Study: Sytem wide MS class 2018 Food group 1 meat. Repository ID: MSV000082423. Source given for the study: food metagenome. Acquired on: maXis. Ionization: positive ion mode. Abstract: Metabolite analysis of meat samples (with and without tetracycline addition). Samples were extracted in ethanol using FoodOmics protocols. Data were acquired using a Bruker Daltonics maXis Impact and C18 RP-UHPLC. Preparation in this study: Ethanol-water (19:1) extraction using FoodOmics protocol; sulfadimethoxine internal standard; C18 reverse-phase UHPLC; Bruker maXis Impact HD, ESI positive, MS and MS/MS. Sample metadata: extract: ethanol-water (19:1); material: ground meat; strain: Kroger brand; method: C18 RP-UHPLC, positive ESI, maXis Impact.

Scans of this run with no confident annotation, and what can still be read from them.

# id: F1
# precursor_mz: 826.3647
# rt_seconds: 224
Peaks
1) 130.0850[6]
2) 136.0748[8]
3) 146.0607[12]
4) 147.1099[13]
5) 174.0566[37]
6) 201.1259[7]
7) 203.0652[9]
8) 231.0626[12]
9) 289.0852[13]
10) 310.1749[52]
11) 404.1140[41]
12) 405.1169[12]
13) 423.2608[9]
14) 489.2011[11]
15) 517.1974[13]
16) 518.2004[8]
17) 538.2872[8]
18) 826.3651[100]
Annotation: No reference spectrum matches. No formula scored well. By mass alone: 136.0748 C8H10NO+. Commonly read as 136.0748 (tyrosine immonium), though other structures fit.

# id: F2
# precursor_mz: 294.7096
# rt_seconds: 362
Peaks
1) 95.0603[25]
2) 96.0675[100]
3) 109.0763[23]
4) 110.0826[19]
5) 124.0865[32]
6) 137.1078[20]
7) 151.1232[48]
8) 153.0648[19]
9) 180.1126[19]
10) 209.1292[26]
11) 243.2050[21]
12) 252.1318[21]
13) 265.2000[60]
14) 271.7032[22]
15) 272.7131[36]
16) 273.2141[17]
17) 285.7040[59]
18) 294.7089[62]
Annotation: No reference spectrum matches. No formula scored well.

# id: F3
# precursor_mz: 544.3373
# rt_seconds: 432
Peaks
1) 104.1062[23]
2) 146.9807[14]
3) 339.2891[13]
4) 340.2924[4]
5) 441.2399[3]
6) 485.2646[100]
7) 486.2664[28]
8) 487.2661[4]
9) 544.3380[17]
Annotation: The ion is C26H52NNaO7P+.

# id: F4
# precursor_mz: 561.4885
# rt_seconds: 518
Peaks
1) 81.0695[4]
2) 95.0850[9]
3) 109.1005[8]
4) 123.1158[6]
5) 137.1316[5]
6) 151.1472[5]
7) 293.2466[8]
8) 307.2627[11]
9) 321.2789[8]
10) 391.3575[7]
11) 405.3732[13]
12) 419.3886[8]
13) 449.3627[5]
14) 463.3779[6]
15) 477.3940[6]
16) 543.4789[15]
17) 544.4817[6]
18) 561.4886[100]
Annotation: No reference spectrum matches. No formula scored well. By mass alone: 151.1472 C11H19+, 137.1316 C10H17+, 123.1158 C9H15+, 109.1005 C8H13+, 95.0850 C7H11+, 81.0695 C6H9+.

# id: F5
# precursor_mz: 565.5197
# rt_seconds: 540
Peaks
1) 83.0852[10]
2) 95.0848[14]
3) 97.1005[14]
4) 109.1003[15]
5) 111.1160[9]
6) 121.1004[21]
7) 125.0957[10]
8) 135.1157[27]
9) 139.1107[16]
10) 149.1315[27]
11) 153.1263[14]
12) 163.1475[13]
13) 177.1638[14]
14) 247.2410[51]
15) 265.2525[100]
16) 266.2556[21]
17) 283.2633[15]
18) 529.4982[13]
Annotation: The ion is C36H69O4+.
Annotated peaks: 83.0852 = C6H11+ | 95.0848 = C7H11+ | 97.1005 = C7H13+ | 109.1003 = C8H13+ | 111.1160 = C8H15+ | 121.1004 = C9H13+ | 125.0957 = C8H13O+ | 135.1157 = C10H15+ | 139.1107 = C9H15O+ | 149.1315 = C11H17+ | 153.1263 = C10H17O+ | 163.1475 = C12H19+ | 247.2410 = C18H31+

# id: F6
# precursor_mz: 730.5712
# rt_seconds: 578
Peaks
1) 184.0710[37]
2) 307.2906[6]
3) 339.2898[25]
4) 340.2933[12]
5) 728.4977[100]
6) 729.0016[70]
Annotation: The ion is C41H81NO7P+. Much of the strong signal is not assigned to this ion.

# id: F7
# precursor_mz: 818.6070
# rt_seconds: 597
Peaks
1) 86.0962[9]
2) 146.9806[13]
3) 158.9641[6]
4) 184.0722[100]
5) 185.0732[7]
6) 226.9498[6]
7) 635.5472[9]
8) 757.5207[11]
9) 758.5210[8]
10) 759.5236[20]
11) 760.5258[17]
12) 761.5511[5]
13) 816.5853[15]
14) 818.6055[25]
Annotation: Ion C48H85NO7P+, likely [M+H]+ of C48H84NO7P; structure open. Likely class: Glycerophospholipids. A better scan would help confirm this.
Annotated peaks: 86.0962 = C5H12N+ | 184.0722 = C5H15NO4P+ | 635.5472 = C40H76O3P+ | 759.5236 = C45H76O7P+ (loss of C3H9N) | 760.5258 = C44H75NO7P+ (loss of C4H10) | 818.6055 = C48H85NO7P+ (precursor)

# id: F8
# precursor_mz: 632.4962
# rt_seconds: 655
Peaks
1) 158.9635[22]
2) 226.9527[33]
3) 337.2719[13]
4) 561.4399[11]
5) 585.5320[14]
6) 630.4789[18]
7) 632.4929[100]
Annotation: Tentative composition C37H68NaO6+. The selected precursor is its M+1 isotope peak.

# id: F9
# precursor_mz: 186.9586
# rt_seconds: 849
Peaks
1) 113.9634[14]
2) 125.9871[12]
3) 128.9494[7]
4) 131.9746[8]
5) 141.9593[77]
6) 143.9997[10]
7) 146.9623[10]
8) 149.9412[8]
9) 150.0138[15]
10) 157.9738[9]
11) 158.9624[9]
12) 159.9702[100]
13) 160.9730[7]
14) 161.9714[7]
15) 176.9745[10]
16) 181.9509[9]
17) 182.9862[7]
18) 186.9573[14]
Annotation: Likely inorganic or metal-containing ion.
